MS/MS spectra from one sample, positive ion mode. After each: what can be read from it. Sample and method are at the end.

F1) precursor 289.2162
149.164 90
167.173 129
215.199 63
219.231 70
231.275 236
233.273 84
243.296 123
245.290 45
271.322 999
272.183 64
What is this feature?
The ion is C19H29O2+. A better scan would help confirm this. Some main peaks are unassigned, so the spectrum may be mixed. Retention 716 s.

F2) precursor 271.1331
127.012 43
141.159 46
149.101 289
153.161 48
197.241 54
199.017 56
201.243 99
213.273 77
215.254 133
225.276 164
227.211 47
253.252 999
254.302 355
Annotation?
The ion is C17H19O3+. A better scan would help confirm this. Some main peaks are unassigned, so the spectrum may be mixed. Retention 686 s.

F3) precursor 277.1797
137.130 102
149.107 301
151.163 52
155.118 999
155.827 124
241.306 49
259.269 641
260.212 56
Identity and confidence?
The ion is C17H25O3+. A better scan would help confirm this. Some main peaks are unassigned, so the spectrum may be mixed. Retention 717 s.

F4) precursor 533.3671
140.143 51 C9H18N+
142.123 999 C8H16NO+
308.197 241 C16H26N3O3+
374.243 84 C21H32N3O3+
392.254 91 C21H34N3O4+
What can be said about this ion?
C29H49N4O5+; most likely C29H48N4O5 as [M+H]+. No structure assigned. Confidence 0.83. Retention 677 s.
Chance of each structure for C29H48N4O5 [M+H]+: CNCC1OCCCCC(C)Oc2ccc(NC(=O)NC3CCCCC3)cc2C(=O)N(C(C)CO)CC1C: 10%; CC(C)NC(=O)Nc1ccc2c(c1)C(=O)N(C(C)CO)CC(C)C(CNCC1CC1)OCCCCC(C)O2 (in silico): 3%; other: 87%

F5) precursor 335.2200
95.086 49 C7H11+
109.101 67 C8H13+
123.080 200 C8H11O+
123.117 58 C9H15+
149.060 572 C9H9O2+
153.127 111 C10H17O+
233.151 413
249.146 68
289.216 334 C19H29O2+ (CH2O2 lost)
303.229 140
317.211 999 C20H29O3+ (H2O lost)
Best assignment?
C20H31O4+; most likely C20H30O4 as [M+H]+. No structure assigned. Confidence 0.72. Retention 698 s.

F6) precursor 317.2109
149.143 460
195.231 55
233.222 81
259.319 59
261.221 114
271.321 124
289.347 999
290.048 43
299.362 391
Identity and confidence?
The ion is C20H29O3+. A better scan would help confirm this. Some main peaks are unassigned, so the spectrum may be mixed. Retention 694 s.

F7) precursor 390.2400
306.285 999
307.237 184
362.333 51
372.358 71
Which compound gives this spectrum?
Tentative composition C21H32N3O4+. A better scan would help confirm this. Some main peaks are unassigned, so the spectrum may be mixed. Retention 692 s.

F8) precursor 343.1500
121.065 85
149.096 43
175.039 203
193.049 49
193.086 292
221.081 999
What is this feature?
Ranked ion formulas (unconfirmed): C15H23N2O7+ (93% of fragment height). Retention 681 s.

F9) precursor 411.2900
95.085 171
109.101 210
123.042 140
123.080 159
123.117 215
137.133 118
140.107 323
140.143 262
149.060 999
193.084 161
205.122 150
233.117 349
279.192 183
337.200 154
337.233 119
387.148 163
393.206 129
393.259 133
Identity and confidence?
Small ions: 140.143 C9H18N+, 137.133 C10H17+, 123.117 C9H15+, 109.101 C8H13+, 95.085 C7H11+. Retention 659 s.

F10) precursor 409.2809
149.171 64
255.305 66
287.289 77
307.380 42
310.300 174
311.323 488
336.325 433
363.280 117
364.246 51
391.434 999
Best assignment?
Tentative composition C21H37N4O4+. Another ion of the same compound would help confirm this. Some main peaks are unassigned, so the spectrum may be mixed. Retention 685 s.

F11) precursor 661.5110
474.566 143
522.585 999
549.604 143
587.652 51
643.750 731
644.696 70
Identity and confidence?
Likely inorganic or metal-containing ion. A better scan would help confirm this. Confidence 0.78. Retention 712 s.

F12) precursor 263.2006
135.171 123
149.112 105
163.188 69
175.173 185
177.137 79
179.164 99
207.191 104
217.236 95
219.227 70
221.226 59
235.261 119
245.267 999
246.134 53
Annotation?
Tentative composition C17H27O2+. A better scan would help confirm this. Some main peaks are unassigned, so the spectrum may be mixed. Retention 691 s.

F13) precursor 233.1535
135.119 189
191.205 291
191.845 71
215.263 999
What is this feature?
The ion is C15H21O2+. A better scan would help confirm this. Some main peaks are unassigned, so the spectrum may be mixed. Retention 672 s.

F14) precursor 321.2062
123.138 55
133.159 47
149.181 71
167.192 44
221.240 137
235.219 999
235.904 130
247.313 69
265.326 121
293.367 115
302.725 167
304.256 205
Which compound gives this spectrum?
Tentative composition C19H29O4+. A better scan would help confirm this. Some main peaks are unassigned, so the spectrum may be mixed. Retention 690 s.

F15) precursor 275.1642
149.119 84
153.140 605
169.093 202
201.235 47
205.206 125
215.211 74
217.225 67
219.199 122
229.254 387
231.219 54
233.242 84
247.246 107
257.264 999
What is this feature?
The ion is C17H23O3+. A better scan would help confirm this. Some main peaks are unassigned, so the spectrum may be mixed. Retention 695 s.

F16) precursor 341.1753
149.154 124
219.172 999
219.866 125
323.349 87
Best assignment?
The ion is C21H25O4+. A better scan would help confirm this. Some main peaks are unassigned, so the spectrum may be mixed. Retention 680 s.

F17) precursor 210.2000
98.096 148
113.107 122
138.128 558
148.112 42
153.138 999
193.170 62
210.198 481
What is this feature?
Unassigned. Retention 675 s.

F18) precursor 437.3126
308.197 801 C16H26N3O3+
374.243 464 C21H32N3O3+ (C2H9NO lost)
392.254 999 C21H34N3O4+ (C2H7N lost)
Identity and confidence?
Tentative composition C23H41N4O4+. Confidence 0.54. Retention 684 s.

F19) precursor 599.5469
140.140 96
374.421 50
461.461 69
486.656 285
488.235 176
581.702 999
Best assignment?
Tentative composition C35H67N8+. A better scan would help confirm this. Retention 715 s.

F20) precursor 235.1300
107.049 189 C7H7O+
113.060 234 C6H9O2+
122.060 64
135.081 999 C9H11O+
147.080 51 C10H11O+ (C4H8O2 lost)
149.060 162 C9H9O2+ (C5H10O lost)
150.063 59
151.075 59 C9H11O2+ (C5H8O lost)
163.148 53 C12H19+ (C2O3 lost)
165.091 795 C10H13O2+ (C4H6O lost)
167.070 107 C9H11O3+ (C5H8 lost)
175.112 379 C12H15O+ (C2H4O2 lost)
179.107 44 C11H15O2+ (C3H4O lost)
191.107 291 C12H15O2+ (C2H4O lost)
206.125 106
217.122 61 C14H17O2+ (H2O lost)
217.195 70
235.134 443 C14H19O3+ (precursor)
Which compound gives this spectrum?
C14H19O3+; most likely C14H18O3 as [M+H]+. No structure assigned. Confidence 0.84. Retention 690 s.

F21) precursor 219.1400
97.065 13 C6H9O+
107.049 16 C7H7O+
121.028 18 C7H5O2+ (C7H14 lost)
135.080 83 C9H11O+ (C5H8O lost)
145.065 19 C10H9O+ (C4H10O lost)
147.080 15 C10H11O+ (C4H8O lost)
149.060 175 C9H9O2+ (C5H10 lost)
149.096 39 C10H13O+ (C4H6O lost)
161.096 17 C11H13O+ (C3H6O lost)
163.075 23 C10H11O2+ (C4H8 lost)
173.096 102 C12H13O+ (C2H6O lost)
175.112 20 C12H15O+ (C2H4O lost)
177.091 20 C11H13O2+ (C3H6 lost)
177.127 15 C12H17O+ (C2H2O lost)
191.106 67 C12H15O2+ (C2H4 lost)
191.143 14 C13H19O+ (CO lost)
201.127 87 C14H17O+ (H2O lost)
219.138 999 C14H19O2+ (precursor)
What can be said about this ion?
C14H19O2+; most likely C14H18O2 as [M+H]+. No structure assigned. Confidence 0.76. Retention 660 s.

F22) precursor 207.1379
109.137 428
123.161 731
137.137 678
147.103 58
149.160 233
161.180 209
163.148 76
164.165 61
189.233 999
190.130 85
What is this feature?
Tentative composition C13H19O2+. A better scan would help confirm this. Some main peaks are unassigned, so the spectrum may be mixed. Retention 710 s.

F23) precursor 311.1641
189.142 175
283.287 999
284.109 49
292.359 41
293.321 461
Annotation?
The ion is C20H23O3+. A better scan would help confirm this. Some main peaks are unassigned, so the spectrum may be mixed. Retention 688 s.

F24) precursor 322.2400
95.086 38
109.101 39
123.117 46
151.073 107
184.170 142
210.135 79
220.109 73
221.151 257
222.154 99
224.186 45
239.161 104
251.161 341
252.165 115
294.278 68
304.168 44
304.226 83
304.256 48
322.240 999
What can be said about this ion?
Small ions: 123.117 C9H15+, 109.101 C8H13+, 95.086 C7H11+. Retention 674 s.

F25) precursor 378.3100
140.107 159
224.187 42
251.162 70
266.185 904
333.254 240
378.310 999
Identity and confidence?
Losses from the precursor: C2H7N to 333.254. Ranked ion formulas (unconfirmed): C22H40N3O2+ (89% of fragment height). The first would be C22H39N3O2 as [M+H]+. If C22H40N3O2+: peaks explained: 333.254 C20H33N2O2+, 266.185 C14H24N3O2+, 140.107 C8H14NO+. Retention 701 s.

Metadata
Source: Homo sapiens
Mass spectrometer: LTQ Orbitrap Velos
Study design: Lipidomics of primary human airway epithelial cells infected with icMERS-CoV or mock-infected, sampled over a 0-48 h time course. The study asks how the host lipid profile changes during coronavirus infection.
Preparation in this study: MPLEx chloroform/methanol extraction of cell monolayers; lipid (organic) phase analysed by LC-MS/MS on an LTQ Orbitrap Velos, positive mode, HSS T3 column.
Material: primary human airway epithelial cells
Time: 12 h
Method: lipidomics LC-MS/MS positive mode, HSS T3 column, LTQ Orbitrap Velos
Treatment: mock infection
Dataset: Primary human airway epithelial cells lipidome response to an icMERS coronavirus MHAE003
